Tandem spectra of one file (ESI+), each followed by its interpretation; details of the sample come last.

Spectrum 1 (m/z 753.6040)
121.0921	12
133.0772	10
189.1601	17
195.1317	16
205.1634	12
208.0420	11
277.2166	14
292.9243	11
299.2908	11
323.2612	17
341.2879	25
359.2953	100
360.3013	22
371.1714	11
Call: Tentative composition C48H81O6+. Observed at 5.2 min.

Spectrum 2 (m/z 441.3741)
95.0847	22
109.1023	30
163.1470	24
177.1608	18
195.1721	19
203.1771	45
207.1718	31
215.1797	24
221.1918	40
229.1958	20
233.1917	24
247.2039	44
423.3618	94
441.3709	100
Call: Ion formula C30H49O2+; adduct and structure open. This scan alone may not settle the call. Observed at 5.6 min.

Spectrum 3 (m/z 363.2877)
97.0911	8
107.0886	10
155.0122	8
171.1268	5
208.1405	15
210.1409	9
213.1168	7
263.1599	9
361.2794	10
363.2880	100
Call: Ion formula C21H40NaO3+; adduct and structure open. This ion alone may not settle the call. Observed at 5.7 min.

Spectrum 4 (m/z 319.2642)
81.0693	21	C6H9+
87.0446	37	C4H7O2+
93.0704	11	C7H9+
95.0478	14
95.0860	11	C7H11+
105.0704	8	C8H9+
109.1038	11
113.0595	100	C6H9O2+
121.1034	8
183.1341	12
201.1609	8
223.1689	9	C14H23O2+
301.2559	10
319.2657	23	precursor
Call: Ion formula C21H35O2+; adduct and structure open. This scan alone may not settle the call. Observed at 5.6 min.
Possible structures for C21H34O2 [M+H]+ (probability): 3alpha-hydroxy-5alpha-pregnan-20-one, CC(=O)C1CCC2C3CCC4CC(O)CCC4(C)C3CCC12C 0.20; CC(=O)OC1CCC2C3CCC4CCCCC4(C)C3CCC12C 0.05; CC(=O)OC1CCCC2CCC3C4CCCC4(C)CCC3C21C 0.05; none of these 0.70

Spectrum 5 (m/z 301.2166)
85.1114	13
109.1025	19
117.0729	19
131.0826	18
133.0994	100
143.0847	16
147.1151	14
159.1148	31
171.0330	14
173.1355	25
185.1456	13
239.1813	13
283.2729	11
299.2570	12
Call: Tentative composition C20H29O2+. Some main peaks are unassigned, so the spectrum may be mixed. Observed at 5.4 min.

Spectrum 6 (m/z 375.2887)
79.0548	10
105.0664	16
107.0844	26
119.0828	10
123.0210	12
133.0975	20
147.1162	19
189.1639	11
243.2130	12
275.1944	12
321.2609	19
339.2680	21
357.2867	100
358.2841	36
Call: Tentative composition C24H39O3+. Some main peaks are unassigned, so the spectrum may be mixed. Observed at 5.3 min.

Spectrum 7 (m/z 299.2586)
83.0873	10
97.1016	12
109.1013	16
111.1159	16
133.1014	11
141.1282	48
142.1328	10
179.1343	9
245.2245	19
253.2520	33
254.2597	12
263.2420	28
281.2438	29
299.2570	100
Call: Ion formula C18H35O3+; adduct and structure open. This scan alone may not settle the call. Observed at 5.7 min.

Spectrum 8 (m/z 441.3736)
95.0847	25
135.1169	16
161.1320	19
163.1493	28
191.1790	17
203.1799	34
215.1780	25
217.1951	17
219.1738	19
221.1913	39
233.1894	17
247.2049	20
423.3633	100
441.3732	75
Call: Ion formula C30H49O2+; adduct and structure open. Observed at 5.6 min.
